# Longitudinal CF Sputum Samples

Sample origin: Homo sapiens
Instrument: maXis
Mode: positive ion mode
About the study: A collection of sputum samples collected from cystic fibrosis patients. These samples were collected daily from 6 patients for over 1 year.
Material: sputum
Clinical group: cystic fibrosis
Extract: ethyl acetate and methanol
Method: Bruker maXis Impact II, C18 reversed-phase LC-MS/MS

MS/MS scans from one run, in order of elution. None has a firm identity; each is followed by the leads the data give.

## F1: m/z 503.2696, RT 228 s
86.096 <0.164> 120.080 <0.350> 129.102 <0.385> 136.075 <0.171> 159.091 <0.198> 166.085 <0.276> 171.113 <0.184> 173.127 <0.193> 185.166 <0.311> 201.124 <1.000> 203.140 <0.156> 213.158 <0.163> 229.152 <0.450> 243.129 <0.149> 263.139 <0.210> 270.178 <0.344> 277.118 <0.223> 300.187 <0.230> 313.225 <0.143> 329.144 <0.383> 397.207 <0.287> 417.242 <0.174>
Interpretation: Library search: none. No formula scored well. By mass alone: 171.113 C8H15N2O2+, 159.091 C10H11N2+, 136.075 C8H10NO+, 129.102 C6H13N2O+, 120.080 C8H10N+, 86.096 C5H12N+.

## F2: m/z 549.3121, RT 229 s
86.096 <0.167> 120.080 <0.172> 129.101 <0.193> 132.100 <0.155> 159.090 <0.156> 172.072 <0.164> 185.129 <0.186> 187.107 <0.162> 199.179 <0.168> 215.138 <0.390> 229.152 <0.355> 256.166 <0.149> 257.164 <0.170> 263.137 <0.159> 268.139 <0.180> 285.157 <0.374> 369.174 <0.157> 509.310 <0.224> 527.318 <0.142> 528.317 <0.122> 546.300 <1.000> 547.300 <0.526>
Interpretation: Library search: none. No formula scored well. By mass alone: 120.080 C8H10N+, 86.096 C5H12N+.

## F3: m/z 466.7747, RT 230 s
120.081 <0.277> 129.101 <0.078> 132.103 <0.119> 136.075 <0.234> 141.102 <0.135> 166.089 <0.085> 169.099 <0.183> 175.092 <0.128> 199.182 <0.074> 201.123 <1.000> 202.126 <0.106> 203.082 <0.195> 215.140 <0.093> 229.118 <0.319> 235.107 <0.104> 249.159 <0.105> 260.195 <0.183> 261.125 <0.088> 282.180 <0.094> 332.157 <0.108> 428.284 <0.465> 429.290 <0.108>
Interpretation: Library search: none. No formula scored well. By mass alone: 141.102 C7H13N2O+, 136.075 C8H10NO+, 120.081 C8H10N+.

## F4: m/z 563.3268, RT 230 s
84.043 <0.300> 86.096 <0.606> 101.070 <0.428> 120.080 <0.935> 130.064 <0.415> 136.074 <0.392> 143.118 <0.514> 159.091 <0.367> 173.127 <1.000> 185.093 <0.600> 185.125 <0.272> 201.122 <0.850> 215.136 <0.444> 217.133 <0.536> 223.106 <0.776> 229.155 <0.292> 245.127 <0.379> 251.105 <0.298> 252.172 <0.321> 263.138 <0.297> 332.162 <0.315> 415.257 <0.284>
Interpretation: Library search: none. No formula scored well. By mass alone: 159.091 C10H11N2+, 143.118 C7H15N2O+, 130.064 C9H8N+, 120.080 C8H10N+, 101.070 C4H9N2O+, 86.096 C5H12N+.

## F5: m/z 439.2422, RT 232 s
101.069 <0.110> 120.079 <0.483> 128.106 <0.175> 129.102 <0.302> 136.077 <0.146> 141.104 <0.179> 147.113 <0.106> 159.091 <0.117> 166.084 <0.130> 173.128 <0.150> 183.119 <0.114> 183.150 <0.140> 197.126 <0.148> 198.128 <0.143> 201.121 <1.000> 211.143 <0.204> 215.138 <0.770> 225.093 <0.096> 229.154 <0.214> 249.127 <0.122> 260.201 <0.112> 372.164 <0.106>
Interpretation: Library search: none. No formula scored well. By mass alone: 173.128 C8H17N2O2+, 159.091 C10H11N2+, 147.113 C6H15N2O2+, 129.102 C6H13N2O+.

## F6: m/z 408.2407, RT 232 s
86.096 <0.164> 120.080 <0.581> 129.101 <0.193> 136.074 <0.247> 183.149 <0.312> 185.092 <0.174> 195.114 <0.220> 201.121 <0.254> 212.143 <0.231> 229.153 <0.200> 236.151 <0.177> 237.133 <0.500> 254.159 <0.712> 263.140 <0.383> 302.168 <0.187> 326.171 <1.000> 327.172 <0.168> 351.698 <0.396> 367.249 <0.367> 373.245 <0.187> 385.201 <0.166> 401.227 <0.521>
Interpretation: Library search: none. No formula scored well. By mass alone: 86.096 C5H12N+.

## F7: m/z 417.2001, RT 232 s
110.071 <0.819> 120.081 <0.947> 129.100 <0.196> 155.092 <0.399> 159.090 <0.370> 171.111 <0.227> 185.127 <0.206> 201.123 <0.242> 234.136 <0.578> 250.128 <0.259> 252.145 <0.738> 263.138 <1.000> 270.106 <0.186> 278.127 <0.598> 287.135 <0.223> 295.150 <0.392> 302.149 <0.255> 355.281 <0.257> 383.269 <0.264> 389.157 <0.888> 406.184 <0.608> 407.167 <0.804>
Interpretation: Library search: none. No formula scored well. By mass alone: 155.092 C6H11N4O+, 120.081 C8H10N+.

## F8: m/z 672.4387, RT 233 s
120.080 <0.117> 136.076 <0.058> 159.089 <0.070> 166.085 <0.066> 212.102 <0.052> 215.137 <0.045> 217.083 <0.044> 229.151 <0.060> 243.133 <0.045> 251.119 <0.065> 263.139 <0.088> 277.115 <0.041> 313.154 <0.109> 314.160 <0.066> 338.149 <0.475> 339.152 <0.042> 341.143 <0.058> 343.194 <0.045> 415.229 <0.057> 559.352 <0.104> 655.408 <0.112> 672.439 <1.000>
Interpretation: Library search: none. No formula scored well. By mass alone: 136.076 C8H10NO+, 120.080 C8H10N+.

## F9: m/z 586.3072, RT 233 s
120.080 <0.302> [C8H10N+] 129.102 <0.193> [C6H13N2O+] 141.101 <0.108> [C7H13N2O+] 155.084 <0.123> 159.092 <0.195> [C10H11N2+] 183.146 <0.082> 199.075 <0.092> [C13H11O2+] 200.140 <0.084> [C9H18N3O2+] 201.121 <0.148> 215.138 <0.258> [C10H19N2O3+] 217.084 <0.083> 226.115 <0.089> 227.064 <0.096> 229.155 <0.166> 231.100 <0.085> 233.163 <0.097> 243.133 <0.090> [C11H19N2O4+] 243.169 <1.000> [C12H23N2O3+] 244.172 <0.173> 245.075 <0.218> [C7H11N5O5+•] 296.151 <0.115> [C16H18N5O+] 343.158 <0.108>
Interpretation: Ion formula probably C26H44N5O10+.

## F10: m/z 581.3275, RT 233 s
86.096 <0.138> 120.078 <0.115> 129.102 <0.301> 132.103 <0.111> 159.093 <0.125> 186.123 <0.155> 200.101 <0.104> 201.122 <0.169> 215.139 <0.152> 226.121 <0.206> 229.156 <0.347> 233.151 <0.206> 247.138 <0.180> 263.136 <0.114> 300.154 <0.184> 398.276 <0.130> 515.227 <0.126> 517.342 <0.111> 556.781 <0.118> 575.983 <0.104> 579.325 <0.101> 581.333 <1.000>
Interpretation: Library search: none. No formula scored well. By mass alone: 129.102 C6H13N2O+, 86.096 C5H12N+.

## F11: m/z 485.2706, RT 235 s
86.096 <0.414> [C5H12N+] 110.070 <0.133> [C5H8N3+] 120.082 <0.175> 129.101 <0.190> 136.075 <0.312> [C8H10NO+] 143.120 <0.170> 166.091 <0.169> 173.126 <0.165> 197.129 <0.264> [C10H17N2O2+] 199.179 <0.385> [C11H23N2O+] 215.138 <0.418> [C10H19N2O3+] 226.153 <0.117> [C9H18N6O+•] 227.173 <0.256> 242.152 <0.359> 243.132 <1.000> [C11H19N2O4+] 244.163 <0.124> 245.181 <0.198> 249.158 <0.256> [C14H21N2O2+] 261.145 <0.143> 262.148 <0.136> 265.148 <0.115> 356.216 <0.302> [C17H30N3O5+]
Interpretation: Ion formula probably C21H37N6O7+. This spectrum alone may not be enough to confirm it.

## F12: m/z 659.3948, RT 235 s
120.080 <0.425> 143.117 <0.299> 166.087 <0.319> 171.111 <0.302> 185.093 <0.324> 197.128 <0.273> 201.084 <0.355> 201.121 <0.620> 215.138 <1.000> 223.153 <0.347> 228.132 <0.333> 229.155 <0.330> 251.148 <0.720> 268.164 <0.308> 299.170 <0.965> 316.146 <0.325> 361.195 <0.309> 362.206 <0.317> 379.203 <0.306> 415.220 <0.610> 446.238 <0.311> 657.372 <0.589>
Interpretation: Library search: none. No formula scored well. By mass alone: 166.087 C9H12NO2+, 120.080 C8H10N+.

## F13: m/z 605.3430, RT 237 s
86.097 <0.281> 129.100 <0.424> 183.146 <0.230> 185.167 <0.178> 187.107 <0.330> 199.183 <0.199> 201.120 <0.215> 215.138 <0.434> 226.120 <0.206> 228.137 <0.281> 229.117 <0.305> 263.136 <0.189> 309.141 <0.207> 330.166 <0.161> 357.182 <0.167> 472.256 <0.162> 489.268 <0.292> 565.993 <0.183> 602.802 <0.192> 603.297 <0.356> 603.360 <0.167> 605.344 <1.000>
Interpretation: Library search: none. No formula scored well.

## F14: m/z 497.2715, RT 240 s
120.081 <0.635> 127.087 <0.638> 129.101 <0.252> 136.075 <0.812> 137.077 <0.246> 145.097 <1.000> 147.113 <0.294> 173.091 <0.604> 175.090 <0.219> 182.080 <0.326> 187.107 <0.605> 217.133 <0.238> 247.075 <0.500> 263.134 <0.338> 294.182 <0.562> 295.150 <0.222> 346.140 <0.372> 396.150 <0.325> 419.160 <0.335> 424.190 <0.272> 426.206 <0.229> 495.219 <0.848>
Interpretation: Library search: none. No formula scored well. By mass alone: 173.091 C7H13N2O3+, 147.113 C6H15N2O2+, 145.097 C6H13N2O2+, 127.087 C6H11N2O+, 120.081 C8H10N+.

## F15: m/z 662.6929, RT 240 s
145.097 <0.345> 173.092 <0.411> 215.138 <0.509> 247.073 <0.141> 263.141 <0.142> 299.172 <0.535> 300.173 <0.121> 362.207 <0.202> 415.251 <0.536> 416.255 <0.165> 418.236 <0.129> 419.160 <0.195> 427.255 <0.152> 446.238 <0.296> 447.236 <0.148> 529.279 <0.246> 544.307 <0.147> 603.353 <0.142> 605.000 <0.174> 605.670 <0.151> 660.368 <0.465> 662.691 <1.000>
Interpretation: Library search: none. No formula scored well. By mass alone: 173.092 C7H13N2O3+, 145.097 C6H13N2O2+.

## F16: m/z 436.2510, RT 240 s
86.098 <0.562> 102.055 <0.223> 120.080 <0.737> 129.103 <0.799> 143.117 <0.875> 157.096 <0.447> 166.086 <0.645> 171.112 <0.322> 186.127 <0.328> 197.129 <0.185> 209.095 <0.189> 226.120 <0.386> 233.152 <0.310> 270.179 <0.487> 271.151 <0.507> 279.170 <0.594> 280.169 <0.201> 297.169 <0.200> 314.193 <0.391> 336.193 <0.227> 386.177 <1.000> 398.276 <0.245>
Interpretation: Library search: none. No formula scored well. By mass alone: 166.086 C9H12NO2+, 129.103 C6H13N2O+, 120.080 C8H10N+.

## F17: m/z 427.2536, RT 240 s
86.096 <0.527> [C5H12N+] 87.100 <0.060> 110.071 <0.080> [C5H8N3+] 120.082 <0.104> 129.069 <0.067> [C10H9+] 129.102 <0.096> [C6H13N2O+] 132.102 <0.550> [C6H14NO2+] 133.105 <0.073> 141.063 <0.110> 152.109 <0.091> 157.134 <0.552> [C8H17N2O+] 159.093 <0.165> 185.128 <0.111> [C9H17N2O2+] 196.067 <0.059> 197.127 <1.000> 198.137 <0.123> 199.176 <0.057> 201.123 <0.066> [C9H17N2O3+] 203.138 <0.404> [C9H19N2O3+] 225.123 <0.086> [C11H17N2O3+] 270.116 <0.067> 272.117 <0.059>
Interpretation: Likely formula C20H34N4O6 ([M+H]+, ion C20H35N4O6+). Likely class: Polypeptides.

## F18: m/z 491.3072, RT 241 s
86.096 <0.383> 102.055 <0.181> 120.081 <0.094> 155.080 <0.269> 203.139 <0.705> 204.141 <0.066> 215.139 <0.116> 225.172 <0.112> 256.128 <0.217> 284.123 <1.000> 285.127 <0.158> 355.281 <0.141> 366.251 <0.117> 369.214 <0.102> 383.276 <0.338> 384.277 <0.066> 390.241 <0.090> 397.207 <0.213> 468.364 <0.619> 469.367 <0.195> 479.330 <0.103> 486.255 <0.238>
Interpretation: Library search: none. No formula scored well. By mass alone: 120.081 C8H10N+, 102.055 C4H8NO2+, 86.096 C5H12N+.

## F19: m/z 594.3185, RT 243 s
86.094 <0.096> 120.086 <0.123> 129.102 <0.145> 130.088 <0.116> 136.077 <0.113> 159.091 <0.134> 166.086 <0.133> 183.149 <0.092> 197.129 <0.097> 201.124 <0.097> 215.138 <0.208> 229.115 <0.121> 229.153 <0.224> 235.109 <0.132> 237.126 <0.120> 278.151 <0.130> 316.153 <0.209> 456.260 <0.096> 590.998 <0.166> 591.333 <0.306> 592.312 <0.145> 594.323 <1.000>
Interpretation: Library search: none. No formula scored well. By mass alone: 166.086 C9H12NO2+, 159.091 C10H11N2+.

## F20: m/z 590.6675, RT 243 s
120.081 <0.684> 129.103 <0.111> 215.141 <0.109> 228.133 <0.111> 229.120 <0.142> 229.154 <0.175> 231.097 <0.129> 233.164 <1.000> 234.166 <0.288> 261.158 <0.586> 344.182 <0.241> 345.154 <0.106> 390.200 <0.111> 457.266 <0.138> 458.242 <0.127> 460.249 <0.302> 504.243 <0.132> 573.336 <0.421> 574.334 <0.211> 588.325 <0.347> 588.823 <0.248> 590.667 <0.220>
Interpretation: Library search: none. No formula scored well. By mass alone: 129.103 C6H13N2O+.

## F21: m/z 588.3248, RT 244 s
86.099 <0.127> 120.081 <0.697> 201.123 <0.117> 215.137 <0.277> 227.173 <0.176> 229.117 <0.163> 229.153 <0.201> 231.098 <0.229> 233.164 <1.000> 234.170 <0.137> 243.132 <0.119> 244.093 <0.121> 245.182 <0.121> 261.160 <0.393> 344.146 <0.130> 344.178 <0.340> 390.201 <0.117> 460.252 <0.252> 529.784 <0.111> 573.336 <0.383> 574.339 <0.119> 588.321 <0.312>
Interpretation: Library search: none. No formula scored well. By mass alone: 120.081 C8H10N+.

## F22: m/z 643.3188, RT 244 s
115.087 <0.111> [C5H11N2O+] 120.080 <0.135> [C8H10N+] 159.092 <0.394> 185.129 <0.134> 186.123 <0.099> [C8H16N3O2+] 187.146 <0.107> 188.068 <0.194> [C7H6N7+] 205.096 <0.319> [C11H13N2O2+] 206.098 <0.120> 215.138 <0.170> [C10H19N2O3+] 217.135 <0.094> 229.127 <0.094> 229.151 <0.128> 263.142 <0.126> [C19H19O+] 283.141 <0.269> 302.146 <0.120> [C11H20N5O5+] 309.119 <0.174> 318.178 <0.221> 326.144 <1.000> 394.208 <0.122> [C18H28N5O5+] 396.230 <0.113> 439.228 <0.357> [C19H31N6O6+]
Interpretation: Ion formula probably C30H43N8O8+.
